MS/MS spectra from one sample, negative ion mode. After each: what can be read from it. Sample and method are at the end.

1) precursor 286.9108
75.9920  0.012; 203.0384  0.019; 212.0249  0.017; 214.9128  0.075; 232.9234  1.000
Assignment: Likely inorganic or metal-containing ion. (p = 0.65). tR 4.2 min. Energy setting: 30.

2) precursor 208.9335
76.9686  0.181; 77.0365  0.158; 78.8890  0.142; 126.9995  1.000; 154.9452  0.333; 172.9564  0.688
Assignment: Best ion formula, uncertain: C7H4Cl3O-. This scan alone may not settle the call. Much of the strong signal is not assigned to this ion. tR 4.3 min. Energy setting: 30.

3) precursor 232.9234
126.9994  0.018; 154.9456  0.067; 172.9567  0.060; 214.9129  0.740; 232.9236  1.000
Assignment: Likely inorganic or metal-containing ion. (p = 0.80). tR 4.3 min. Energy setting: 30.

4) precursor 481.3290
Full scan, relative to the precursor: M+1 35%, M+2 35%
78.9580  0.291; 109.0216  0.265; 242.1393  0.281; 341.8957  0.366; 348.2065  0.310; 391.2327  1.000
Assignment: Best ion formula, uncertain: C24H50O7P-. Much of the strong signal is not assigned to this ion. tR 4.3 min. Energy setting: 30.

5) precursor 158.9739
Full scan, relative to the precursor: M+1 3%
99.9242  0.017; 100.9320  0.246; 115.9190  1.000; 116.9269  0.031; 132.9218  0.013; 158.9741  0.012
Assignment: Likely inorganic or metal-containing ion. (p = 0.80). tR 4.3 min. Energy setting: 30.

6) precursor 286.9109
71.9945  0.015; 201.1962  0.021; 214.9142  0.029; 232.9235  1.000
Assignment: Likely inorganic or metal-containing ion. This scan alone may not settle the call. (p = 0.78). tR 4.3 min. Energy setting: 30.

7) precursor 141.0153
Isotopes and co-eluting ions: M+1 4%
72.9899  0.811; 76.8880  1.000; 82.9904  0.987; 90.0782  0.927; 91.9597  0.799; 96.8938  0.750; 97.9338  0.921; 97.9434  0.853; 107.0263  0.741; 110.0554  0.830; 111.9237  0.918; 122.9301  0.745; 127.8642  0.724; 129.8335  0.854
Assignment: Likely inorganic or metal-containing ion. (p = 0.65). tR 4.3 min. Energy setting: 30.

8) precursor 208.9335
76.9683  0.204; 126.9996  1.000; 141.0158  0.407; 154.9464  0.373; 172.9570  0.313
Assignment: Best ion formula, uncertain: C7H4Cl3O-. This scan alone may not settle the call. tR 4.3 min. Energy setting: 30.

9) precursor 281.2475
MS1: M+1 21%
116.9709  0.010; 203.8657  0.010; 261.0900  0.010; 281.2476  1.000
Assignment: Best ion formula, uncertain: C18H33O2-. tR 4.3 min. Energy setting: 30.

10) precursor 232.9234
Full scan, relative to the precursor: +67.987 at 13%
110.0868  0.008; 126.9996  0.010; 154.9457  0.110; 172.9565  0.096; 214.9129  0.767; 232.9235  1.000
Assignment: Likely inorganic or metal-containing ion. (p = 0.80). tR 4.3 min. Energy setting: 30.

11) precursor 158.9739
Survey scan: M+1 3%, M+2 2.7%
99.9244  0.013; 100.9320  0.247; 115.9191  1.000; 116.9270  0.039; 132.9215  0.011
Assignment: Likely inorganic or metal-containing ion. (p = 0.80). tR 4.3 min. Energy setting: 30.

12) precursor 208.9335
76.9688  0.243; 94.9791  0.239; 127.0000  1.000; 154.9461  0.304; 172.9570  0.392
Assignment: Likely inorganic or metal-containing ion. (p = 0.65). tR 4.3 min. Energy setting: 30.

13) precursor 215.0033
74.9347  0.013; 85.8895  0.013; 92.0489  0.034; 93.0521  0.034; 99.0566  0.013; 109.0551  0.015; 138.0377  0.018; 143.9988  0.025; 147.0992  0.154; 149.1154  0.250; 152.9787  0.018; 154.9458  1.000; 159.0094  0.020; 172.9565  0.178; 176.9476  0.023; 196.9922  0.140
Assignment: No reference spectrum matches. Candidate ion formulas, none certain: C10H9Cl2O-, score 0.11. The spectrum may be mixed. tR 4.3 min. Energy setting: 30.

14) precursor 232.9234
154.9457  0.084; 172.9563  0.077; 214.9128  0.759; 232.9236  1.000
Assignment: Likely inorganic or metal-containing ion. (p = 0.80). tR 4.4 min. Energy setting: 30.

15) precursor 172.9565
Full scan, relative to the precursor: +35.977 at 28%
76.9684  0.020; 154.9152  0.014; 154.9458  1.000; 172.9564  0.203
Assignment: Best ion formula, uncertain: C7H3Cl2O-. Possibly formed in the source. (p = 0.83). tR 4.4 min. Energy setting: 30.

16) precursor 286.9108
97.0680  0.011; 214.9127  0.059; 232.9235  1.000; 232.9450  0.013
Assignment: Likely inorganic or metal-containing ion. This scan alone may not settle the call. (p = 0.78). tR 4.4 min. Energy setting: 30.

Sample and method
Species: Homo sapiens
Mass spectrometer: Thermo Q Exactive Plus Orbitrap
Time: time point 17
Method: CSH, negative mode
Material: jejunum lumen supernatant
Run details: factor: Time point 17
Project: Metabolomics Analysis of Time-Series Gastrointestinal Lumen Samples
